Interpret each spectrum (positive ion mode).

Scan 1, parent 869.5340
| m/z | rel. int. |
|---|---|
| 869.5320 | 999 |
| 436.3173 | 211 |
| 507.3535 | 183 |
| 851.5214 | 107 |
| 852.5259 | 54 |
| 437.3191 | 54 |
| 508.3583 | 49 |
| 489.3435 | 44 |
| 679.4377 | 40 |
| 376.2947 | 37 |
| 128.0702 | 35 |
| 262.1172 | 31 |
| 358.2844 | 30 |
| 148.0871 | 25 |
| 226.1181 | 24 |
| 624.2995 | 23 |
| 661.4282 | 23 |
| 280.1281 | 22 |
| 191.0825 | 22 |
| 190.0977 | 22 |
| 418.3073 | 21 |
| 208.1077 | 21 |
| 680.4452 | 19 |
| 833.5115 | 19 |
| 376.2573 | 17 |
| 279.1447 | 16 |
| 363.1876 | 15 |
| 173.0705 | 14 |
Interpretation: Losses from the precursor: H2O to 851.5214. By mass alone: 148.0871 C8H10N3+, 128.0702 C6H10NO2+. No confident formula. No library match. It comes off at 606 s.

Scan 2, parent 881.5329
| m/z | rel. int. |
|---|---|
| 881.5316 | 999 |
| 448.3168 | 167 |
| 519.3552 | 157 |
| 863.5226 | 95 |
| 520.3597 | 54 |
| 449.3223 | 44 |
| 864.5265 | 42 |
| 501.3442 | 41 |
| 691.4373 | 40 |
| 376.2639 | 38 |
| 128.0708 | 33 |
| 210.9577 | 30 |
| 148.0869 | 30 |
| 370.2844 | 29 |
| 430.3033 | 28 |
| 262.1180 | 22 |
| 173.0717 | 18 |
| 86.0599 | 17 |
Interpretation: Losses from the precursor: H2O to 863.5226. By mass alone: 148.0869 C8H10N3+, 128.0708 C6H10NO2+, 86.0599 C4H8NO+. No confident formula. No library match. It comes off at 604 s.

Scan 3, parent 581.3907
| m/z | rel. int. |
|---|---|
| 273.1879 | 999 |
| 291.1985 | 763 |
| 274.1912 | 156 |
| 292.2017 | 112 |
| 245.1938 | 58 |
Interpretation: Tentative composition C30H61O6S2+. It comes off at 616 s.
Peaks: m/z 245.1938 C14H29OS+; m/z 273.1879 C15H29O2S+; m/z 291.1985 C15H31O3S+

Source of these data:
Organism: Pseudoalteromonas
Instrument: impact II
Preparation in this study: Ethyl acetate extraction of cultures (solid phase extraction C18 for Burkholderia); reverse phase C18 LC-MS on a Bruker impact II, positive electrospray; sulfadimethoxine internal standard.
Extract: dried (lyophilized) material
Material: bacterial culture from coral isolate
